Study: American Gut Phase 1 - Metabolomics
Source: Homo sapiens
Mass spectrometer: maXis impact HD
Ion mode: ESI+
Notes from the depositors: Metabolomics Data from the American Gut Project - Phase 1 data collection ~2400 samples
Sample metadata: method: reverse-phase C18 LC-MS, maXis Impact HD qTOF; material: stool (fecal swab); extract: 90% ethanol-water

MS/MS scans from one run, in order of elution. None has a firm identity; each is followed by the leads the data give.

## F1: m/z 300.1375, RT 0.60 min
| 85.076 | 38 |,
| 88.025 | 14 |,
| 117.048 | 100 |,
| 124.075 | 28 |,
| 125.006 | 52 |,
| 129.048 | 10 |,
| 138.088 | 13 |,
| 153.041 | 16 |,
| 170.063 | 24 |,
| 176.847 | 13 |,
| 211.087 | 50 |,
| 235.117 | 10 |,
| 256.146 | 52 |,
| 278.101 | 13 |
Neutral losses: CO2 to 256.146. Fragments with one fitting formula: 124.075 C7H10NO+, 85.076 C4H9N2+. Tentative formulas, best first: C13H22N3O3S+ (score 0.23, explains 59%).

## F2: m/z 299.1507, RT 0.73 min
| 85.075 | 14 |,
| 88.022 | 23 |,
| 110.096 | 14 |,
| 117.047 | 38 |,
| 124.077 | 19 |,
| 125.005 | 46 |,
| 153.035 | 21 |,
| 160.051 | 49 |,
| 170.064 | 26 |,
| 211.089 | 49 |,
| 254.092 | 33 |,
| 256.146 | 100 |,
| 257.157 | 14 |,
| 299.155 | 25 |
Neutral losses: HNCO to 256.146, C2H7N to 254.092. Fragments with one fitting formula: 110.096 C7H12N+.

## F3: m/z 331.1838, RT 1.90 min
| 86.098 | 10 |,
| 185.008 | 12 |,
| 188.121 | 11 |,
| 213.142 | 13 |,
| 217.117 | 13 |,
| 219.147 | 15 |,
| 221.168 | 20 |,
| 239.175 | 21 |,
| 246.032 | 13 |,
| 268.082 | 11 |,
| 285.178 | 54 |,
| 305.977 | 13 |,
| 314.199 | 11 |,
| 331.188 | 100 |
Neutral losses: CH2O2 to 285.178.
